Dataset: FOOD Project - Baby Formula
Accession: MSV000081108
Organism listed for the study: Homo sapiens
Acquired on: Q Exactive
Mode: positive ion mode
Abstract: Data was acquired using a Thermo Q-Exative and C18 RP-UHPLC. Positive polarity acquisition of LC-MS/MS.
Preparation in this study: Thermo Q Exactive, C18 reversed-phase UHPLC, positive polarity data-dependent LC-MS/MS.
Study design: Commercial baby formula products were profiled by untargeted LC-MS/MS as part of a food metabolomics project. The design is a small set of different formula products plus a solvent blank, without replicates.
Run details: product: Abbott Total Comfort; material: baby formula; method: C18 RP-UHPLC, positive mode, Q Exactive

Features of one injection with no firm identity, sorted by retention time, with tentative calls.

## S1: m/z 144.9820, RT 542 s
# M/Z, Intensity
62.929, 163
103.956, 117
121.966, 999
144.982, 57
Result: Likely inorganic or metal-containing ion. (p = 0.80)

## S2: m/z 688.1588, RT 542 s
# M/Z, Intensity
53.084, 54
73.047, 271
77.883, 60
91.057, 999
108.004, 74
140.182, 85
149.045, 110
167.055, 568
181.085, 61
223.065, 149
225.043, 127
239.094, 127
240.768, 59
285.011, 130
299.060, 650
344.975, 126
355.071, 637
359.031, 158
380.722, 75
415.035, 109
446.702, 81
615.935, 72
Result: Likely siloxane background ion. (p = 0.95)

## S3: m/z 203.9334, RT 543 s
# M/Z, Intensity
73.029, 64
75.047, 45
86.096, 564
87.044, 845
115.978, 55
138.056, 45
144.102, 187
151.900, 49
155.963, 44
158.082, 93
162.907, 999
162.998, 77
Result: Unassigned.

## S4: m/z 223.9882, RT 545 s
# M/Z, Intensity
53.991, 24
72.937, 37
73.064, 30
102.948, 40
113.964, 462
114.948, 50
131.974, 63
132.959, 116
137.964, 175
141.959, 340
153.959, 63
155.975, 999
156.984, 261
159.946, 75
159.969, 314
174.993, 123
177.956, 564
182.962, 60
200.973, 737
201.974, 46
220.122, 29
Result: Likely inorganic or metal-containing ion. (p = 0.80)

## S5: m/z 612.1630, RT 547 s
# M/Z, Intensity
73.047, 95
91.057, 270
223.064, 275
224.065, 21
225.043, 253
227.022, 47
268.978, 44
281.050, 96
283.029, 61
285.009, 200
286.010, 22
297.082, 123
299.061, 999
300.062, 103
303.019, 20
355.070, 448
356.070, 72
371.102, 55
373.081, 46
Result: Likely siloxane background ion. (p = 0.95)

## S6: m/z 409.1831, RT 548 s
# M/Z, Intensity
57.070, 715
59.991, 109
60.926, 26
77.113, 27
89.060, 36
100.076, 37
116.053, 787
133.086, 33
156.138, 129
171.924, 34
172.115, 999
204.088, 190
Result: Small ions: 156.138 C9H18NO+, 57.070 C4H9+.

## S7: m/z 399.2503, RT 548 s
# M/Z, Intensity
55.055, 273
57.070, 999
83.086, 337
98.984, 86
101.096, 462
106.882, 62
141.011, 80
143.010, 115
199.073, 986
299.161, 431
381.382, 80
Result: Likely Tri(butoxyethyl)phosphate, CCCCOCCOP(=O)(OCCOCCCC)OCCOCCCC (C18H39O7P, [M+H]+). Likely class: Organic phosphoric acids and derivatives. (p = 0.80).
Possible structures for C18H39O7P [M+H]+ (probability): Tri(butoxyethyl)phosphate, CCCCOCCOP(=O)(OCCOCCCC)OCCOCCCC, p=80%; none of these, p=20%
Fragment ions: 55.055 = C4H7+; 57.070 = C4H9+; 83.086 = C6H11+; 98.984 = H4O4P+; 101.096 = C6H13O+; 143.010 = C2H8O5P+; 199.073 = C6H16O5P+; 299.161 = C12H28O6P+

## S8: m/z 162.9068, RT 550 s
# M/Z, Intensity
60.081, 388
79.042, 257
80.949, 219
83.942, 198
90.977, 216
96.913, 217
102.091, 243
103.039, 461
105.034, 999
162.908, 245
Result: Likely inorganic or metal-containing ion. A better scan would help confirm this. (p = 0.78)

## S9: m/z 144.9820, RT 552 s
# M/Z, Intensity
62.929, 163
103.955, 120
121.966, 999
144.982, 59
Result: Likely inorganic or metal-containing ion. (p = 0.80)

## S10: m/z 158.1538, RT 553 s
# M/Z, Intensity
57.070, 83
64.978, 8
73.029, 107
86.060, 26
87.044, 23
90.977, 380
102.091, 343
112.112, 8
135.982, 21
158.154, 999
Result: Tentative composition C9H20NO+.

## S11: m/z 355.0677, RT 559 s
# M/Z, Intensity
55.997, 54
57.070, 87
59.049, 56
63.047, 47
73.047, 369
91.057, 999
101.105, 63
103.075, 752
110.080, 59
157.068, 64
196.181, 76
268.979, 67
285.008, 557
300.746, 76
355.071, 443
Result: Small ions: 103.075 C5H11O2+, 59.049 C3H7O+, 57.070 C4H9+.

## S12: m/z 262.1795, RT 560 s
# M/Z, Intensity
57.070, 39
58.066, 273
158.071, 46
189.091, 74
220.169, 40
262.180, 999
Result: Ion formula C16H24NO2+; adduct and structure open. (p = 0.97).
Possible structures for C16H25NO3 [M+H-H2O]+ (probability): Axomadol, COc1cccc(C2(O)CC(O)CCC2CN(C)C)c1, p=30%; none of these, p=70%
Fragment ions: 57.070 = C4H9+; 58.066 = C3H8N+; 189.091 = C12H13O2+; 220.169 = C14H22NO+; 262.180 = C16H24NO2+ (precursor)

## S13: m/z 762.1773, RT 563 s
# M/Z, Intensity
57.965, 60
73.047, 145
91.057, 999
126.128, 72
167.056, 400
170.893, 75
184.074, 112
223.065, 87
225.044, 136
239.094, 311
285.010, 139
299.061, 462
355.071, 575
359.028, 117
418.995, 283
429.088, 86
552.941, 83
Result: Likely siloxane background ion. (p = 0.95)

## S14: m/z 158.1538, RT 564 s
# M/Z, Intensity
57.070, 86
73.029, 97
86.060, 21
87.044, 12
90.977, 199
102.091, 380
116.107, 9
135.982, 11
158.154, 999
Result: Tentative composition C9H20NO+. (p = 0.66).
Fragment ions: 57.070 = C4H9+; 86.060 = C4H8NO+; 102.091 = C5H12NO+; 158.154 = C9H20NO+ (precursor)

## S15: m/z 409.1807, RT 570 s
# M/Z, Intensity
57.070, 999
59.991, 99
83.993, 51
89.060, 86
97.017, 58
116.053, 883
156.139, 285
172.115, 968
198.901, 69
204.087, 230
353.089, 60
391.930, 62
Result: Small ions: 156.139 C9H18NO+, 89.060 C4H9O2+, 57.070 C4H9+.

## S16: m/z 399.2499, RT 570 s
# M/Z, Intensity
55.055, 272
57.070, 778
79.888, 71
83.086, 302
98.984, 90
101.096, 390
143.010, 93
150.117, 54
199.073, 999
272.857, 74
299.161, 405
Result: Likely Tri(butoxyethyl)phosphate, CCCCOCCOP(=O)(OCCOCCCC)OCCOCCCC (C18H39O7P, [M+H]+). Likely class: Organic phosphoric acids and derivatives. (p = 0.80).
Possible structures for C18H39O7P [M+H]+ (probability): Tri(butoxyethyl)phosphate, CCCCOCCOP(=O)(OCCOCCCC)OCCOCCCC, p=80%; none of these, p=20%
Fragment ions: 55.055 = C4H7+; 57.070 = C4H9+; 83.086 = C6H11+; 98.984 = H4O4P+; 101.096 = C6H13O+; 143.010 = C2H8O5P+; 199.073 = C6H16O5P+; 299.161 = C12H28O6P+

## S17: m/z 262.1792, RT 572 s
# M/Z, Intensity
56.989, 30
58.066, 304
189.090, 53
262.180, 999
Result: Ion formula C16H24NO2+; adduct and structure open. A better scan would help confirm this. (p = 0.92).
Fragment ions: 58.066 = C3H8N+; 189.090 = C12H13O2+; 262.180 = C16H24NO2+ (precursor)

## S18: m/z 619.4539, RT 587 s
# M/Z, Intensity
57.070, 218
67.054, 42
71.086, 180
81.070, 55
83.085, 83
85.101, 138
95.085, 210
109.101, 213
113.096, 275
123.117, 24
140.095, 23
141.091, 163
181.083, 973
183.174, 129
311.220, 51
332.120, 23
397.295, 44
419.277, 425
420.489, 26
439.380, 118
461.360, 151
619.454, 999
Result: Tentative composition C35H64NaO7+.
Fragment ions: 57.070 = C4H9+; 67.054 = C5H7+; 71.086 = C5H11+; 81.070 = C6H9+; 83.085 = C6H11+; 85.101 = C6H13+; 95.085 = C7H11+; 109.101 = C8H13+; 113.096 = C7H13O+; 141.091 = C8H13O2+; 181.083 = C8H14NaO3+; 183.174 = C12H23O+; 311.220 = C16H32NaO4+; 397.295 = C23H41O5+; 419.277 = C23H40NaO5+; 439.380 = C27H51O4+; 461.360 = C27H50NaO4+; 619.454 = C35H64NaO7+ (precursor)

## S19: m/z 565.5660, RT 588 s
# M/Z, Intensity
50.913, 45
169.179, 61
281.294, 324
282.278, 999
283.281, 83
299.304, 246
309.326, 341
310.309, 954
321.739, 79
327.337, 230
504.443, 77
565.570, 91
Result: Likely N-[2-(hexadecanoylamino)ethyl]octadecanamide, CCCCCCCCCCCCCCCCCC(=O)NCCNC(=O)CCCCCCCCCCCCCCC or a close isomer (C36H72N2O2, [M+H]+). (p = 0.73).
Possible structures for C36H72N2O2 [M+H]+ (probability): N-[2-(hexadecanoylamino)ethyl]octadecanamide, CCCCCCCCCCCCCCCCCC(=O)NCCNC(=O)CCCCCCCCCCCCCCC, p=73%; none of these, p=27%
Fragment ions: 281.294 = C18H37N2+; 282.278 = C18H36NO+; 309.326 = C20H41N2+; 310.309 = C20H40NO+; 327.337 = C20H43N2O+; 565.570 = C36H73N2O2+ (precursor)

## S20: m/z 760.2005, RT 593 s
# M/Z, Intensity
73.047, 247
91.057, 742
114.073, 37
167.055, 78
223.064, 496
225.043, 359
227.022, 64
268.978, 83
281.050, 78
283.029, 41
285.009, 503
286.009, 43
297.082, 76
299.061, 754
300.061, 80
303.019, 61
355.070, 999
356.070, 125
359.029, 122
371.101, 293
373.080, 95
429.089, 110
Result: Likely siloxane background ion. (p = 0.95)

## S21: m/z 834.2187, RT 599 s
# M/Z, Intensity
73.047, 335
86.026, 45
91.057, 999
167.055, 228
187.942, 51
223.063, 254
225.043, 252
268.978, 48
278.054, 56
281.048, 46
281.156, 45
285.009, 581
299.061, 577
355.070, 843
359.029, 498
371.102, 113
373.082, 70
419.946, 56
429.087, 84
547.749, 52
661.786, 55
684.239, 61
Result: Likely siloxane background ion. (p = 0.95)

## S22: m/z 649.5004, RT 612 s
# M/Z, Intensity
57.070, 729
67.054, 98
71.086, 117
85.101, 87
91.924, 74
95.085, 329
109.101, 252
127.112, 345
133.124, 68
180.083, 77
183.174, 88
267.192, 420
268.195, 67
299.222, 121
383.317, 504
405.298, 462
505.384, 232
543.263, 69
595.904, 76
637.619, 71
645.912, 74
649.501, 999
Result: Tentative composition C37H70NaO7+. Another ion of the same compound would help confirm this. (p = 0.84).
Fragment ions: 57.070 = C4H9+; 67.054 = C5H7+; 71.086 = C5H11+; 85.101 = C6H13+; 95.085 = C7H11+; 109.101 = C8H13+; 127.112 = C8H15O+; 183.174 = C12H23O+; 267.192 = C14H28NaO3+; 299.222 = C17H31O4+; 383.317 = C23H43O4+; 405.298 = C23H42NaO4+; 505.384 = C29H54NaO5+; 649.501 = C37H70NaO7+ (precursor)
